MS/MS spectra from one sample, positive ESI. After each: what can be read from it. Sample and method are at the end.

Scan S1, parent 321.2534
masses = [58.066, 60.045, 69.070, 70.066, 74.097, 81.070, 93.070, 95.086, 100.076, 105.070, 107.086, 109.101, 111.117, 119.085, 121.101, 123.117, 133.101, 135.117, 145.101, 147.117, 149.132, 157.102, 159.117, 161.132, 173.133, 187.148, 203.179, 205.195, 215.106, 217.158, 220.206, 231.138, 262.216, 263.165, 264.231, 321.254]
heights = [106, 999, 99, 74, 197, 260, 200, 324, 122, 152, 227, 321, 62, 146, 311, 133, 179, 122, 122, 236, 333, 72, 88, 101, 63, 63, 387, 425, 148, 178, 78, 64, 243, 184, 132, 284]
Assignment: Best ion formula, uncertain: C19H33N2O2+. Confidence 0.65. Retention 222 s.
Fragment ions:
m/z 58.066 C3H8N+
m/z 60.045 C2H6NO+
m/z 69.070 C5H9+
m/z 70.066 C4H8N+
m/z 74.097 C4H12N+
m/z 81.070 C6H9+
m/z 93.070 C7H9+
m/z 95.086 C7H11+
m/z 100.076 C5H10NO+
m/z 105.070 C8H9+
m/z 107.086 C8H11+
m/z 109.101 C8H13+
m/z 111.117 C8H15+
m/z 119.085 C9H11+
m/z 187.148 C14H19+ (C5H14N2O2 lost)
m/z 203.179 C15H23+ (C4H10N2O2 lost)
m/z 205.195 C15H25+ (C4H8N2O2 lost)
m/z 217.158 C15H21O+ (C4H12N2O lost)
m/z 220.206 C15H26N+ (C4H7NO2 lost)
m/z 262.216 C17H28NO+ (C2H5NO lost)
m/z 321.254 C19H33N2O2+ (precursor)

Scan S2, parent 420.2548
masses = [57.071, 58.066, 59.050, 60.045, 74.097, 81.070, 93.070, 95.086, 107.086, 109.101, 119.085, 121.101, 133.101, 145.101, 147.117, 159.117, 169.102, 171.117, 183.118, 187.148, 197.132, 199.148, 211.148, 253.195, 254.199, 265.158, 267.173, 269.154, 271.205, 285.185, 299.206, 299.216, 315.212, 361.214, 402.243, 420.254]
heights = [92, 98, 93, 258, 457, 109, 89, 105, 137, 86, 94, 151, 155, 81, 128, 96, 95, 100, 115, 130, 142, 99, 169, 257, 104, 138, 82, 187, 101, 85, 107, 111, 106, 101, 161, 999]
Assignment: Fragments with one fitting formula: 169.102 C13H13+, 119.085 C9H11+, 109.101 C8H13+, 107.086 C8H11+, 95.086 C7H11+, 93.070 C7H9+, 81.070 C6H9+, 74.097 C4H12N+. Retention 223 s.

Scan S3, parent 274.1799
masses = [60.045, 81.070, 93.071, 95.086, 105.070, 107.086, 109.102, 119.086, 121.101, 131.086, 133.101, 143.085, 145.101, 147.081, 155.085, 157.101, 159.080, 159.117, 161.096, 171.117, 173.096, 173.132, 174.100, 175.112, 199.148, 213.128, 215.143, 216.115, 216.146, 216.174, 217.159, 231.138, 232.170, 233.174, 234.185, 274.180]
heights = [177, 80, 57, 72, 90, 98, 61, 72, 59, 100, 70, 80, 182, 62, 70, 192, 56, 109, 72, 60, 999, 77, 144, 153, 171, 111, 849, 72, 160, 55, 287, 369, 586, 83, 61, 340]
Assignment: C17H24NO2+; most likely C17H23NO2 as [M+H]+. No structure assigned. Confidence 0.81. Retention 223 s.
Fragment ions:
m/z 60.045 C2H6NO+
m/z 81.070 C6H9+ (C11H15NO2 lost)
m/z 93.071 C7H9+ (C10H15NO2 lost)
m/z 95.086 C7H11+ (C10H13NO2 lost)
m/z 105.070 C8H9+ (C9H15NO2 lost)
m/z 107.086 C8H11+ (C9H13NO2 lost)
m/z 109.102 C8H13+ (C9H11NO2 lost)
m/z 119.086 C9H11+ (C8H13NO2 lost)
m/z 143.085 C11H11+ (C6H13NO2 lost)
m/z 147.081 C10H11O+ (C7H13NO lost)
m/z 155.085 C12H11+ (C5H13NO2 lost)
m/z 159.080 C11H11O+ (C6H13NO lost)
m/z 161.096 C11H13O+ (C6H11NO lost)
m/z 173.096 C12H13O+ (C5H11NO lost)
m/z 175.112 C12H15O+ (C5H9NO lost)
m/z 199.148 C15H19+ (C2H5NO2 lost)
m/z 213.128 C15H17O+ (C2H7NO lost)
m/z 215.143 C15H19O+ (C2H5NO lost)
m/z 216.174 C15H22N+ (C2H2O2 lost)
m/z 217.159 C15H21O+ (C2H3NO lost)
m/z 231.138 C15H19O2+ (C2H5N lost)
m/z 232.170 C15H22NO+ (C2H2O lost)
m/z 274.180 C17H24NO2+ (precursor)

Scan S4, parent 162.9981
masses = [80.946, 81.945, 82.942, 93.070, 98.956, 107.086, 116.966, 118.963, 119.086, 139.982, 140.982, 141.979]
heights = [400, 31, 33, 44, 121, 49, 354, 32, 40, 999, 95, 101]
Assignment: Likely inorganic or metal-containing ion. Confidence 0.80. Retention 225 s.

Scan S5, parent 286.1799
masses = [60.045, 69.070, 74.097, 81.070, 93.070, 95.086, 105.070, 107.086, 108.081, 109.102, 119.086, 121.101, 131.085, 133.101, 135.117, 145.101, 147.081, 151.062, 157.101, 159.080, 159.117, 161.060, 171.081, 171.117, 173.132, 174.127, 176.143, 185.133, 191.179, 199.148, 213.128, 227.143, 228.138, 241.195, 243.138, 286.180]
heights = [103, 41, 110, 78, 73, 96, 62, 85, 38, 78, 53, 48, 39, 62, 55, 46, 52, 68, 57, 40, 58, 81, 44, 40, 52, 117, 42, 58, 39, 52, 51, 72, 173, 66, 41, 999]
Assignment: C18H24NO2+; most likely C18H23NO2 as [M+H]+. No structure assigned. Confidence 0.85. Retention 226 s.
Chance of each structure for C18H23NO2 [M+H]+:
Ketazocine, CC1C2C(=O)c3ccc(O)cc3C1(C)CCN2CC1CC1 12%
other 88%
Fragment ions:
m/z 60.045 C2H6NO+
m/z 69.070 C5H9+
m/z 74.097 C4H12N+
m/z 81.070 C6H9+
m/z 93.070 C7H9+ (C11H15NO2 lost)
m/z 95.086 C7H11+ (C11H13NO2 lost)
m/z 105.070 C8H9+ (C10H15NO2 lost)
m/z 107.086 C8H11+ (C10H13NO2 lost)
m/z 108.081 C7H10N+ (C11H14O2 lost)
m/z 109.102 C8H13+ (C10H11NO2 lost)
m/z 119.086 C9H11+ (C9H13NO2 lost)
m/z 147.081 C10H11O+ (C8H13NO lost)
m/z 159.080 C11H11O+ (C7H13NO lost)
m/z 161.060 C10H9O2+ (C8H15N lost)
m/z 171.081 C12H11O+ (C6H13NO lost)
m/z 174.127 C12H16N+ (C6H8O2 lost)
m/z 176.143 C12H18N+ (C6H6O2 lost)
m/z 199.148 C15H19+ (C3H5NO2 lost)
m/z 213.128 C15H17O+ (C3H7NO lost)
m/z 227.143 C16H19O+ (C2H5NO lost)
m/z 228.138 C15H18NO+ (C3H6O lost)
m/z 243.138 C16H19O2+ (C2H5N lost)
m/z 286.180 C18H24NO2+ (precursor)

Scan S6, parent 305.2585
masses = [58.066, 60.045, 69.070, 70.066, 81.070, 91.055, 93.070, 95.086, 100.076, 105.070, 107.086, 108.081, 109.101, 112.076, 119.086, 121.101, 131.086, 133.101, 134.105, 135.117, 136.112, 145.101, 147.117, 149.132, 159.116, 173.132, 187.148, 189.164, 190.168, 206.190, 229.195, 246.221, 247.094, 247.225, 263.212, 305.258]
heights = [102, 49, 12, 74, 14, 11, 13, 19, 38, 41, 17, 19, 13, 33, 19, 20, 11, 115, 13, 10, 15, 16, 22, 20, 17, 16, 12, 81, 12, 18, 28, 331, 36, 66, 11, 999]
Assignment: Best ion formula, uncertain: C19H33N2O+. Confidence 0.83. Retention 226 s.
Fragment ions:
m/z 58.066 C3H8N+
m/z 60.045 C2H6NO+
m/z 70.066 C4H8N+
m/z 81.070 C6H9+
m/z 95.086 C7H11+
m/z 100.076 C5H10NO+
m/z 105.070 C8H9+
m/z 107.086 C8H11+ (C11H22N2O lost)
m/z 108.081 C7H10N+ (C12H23NO lost)
m/z 112.076 C6H10NO+ (C13H23N lost)
m/z 119.086 C9H11+ (C10H22N2O lost)
m/z 136.112 C9H14N+ (C10H19NO lost)
m/z 189.164 C14H21+ (C5H12N2O lost)
m/z 206.190 C14H24N+ (C5H9NO lost)
m/z 229.195 C17H25+ (C2H8N2O lost)
m/z 246.221 C17H28N+ (C2H5NO lost)
m/z 305.258 C19H33N2O+ (precursor)

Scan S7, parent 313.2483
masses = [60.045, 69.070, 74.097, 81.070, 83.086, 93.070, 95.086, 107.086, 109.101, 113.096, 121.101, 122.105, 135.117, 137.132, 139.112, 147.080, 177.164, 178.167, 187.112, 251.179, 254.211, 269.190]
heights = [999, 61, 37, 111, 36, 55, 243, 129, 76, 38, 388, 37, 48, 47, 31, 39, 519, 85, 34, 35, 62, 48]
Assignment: Best ion formula, uncertain: C17H33N2O3+. Confidence 0.65. Retention 226 s.
Fragment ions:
m/z 60.045 C2H6NO+
m/z 69.070 C5H9+
m/z 81.070 C6H9+
m/z 93.070 C7H9+
m/z 95.086 C7H11+
m/z 107.086 C8H11+
m/z 109.101 C8H13+
m/z 137.132 C10H17+ (C7H16N2O3 lost)
m/z 177.164 C13H21+ (C4H12N2O3 lost)
m/z 254.211 C15H28NO2+ (C2H5NO lost)

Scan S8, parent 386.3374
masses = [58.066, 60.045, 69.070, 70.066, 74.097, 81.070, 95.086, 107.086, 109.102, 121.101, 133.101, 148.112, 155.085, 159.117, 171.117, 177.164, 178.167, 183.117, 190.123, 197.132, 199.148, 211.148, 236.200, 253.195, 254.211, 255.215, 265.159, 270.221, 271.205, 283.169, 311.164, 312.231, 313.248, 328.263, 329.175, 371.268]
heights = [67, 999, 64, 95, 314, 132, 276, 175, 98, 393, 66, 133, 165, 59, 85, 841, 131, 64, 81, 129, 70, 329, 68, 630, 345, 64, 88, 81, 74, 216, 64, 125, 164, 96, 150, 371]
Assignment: Fragments with one fitting formula: 155.085 C12H11+, 148.112 C10H14N+, 109.102 C8H13+, 107.086 C8H11+, 95.086 C7H11+, 81.070 C6H9+, 74.097 C4H12N+. Retention 227 s.

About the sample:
Source given for the study: environmental samples
Acquired on: Q Exactive HF
Preparation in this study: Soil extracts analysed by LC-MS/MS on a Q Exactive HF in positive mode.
Setting: forest
Method: positive mode LC-MS/MS, Q Exactive HF
Material: forest soil
Study: Tuebingen Forest Soil Meta-Metabolome
Keywords: Soil, Meta-Metabolome
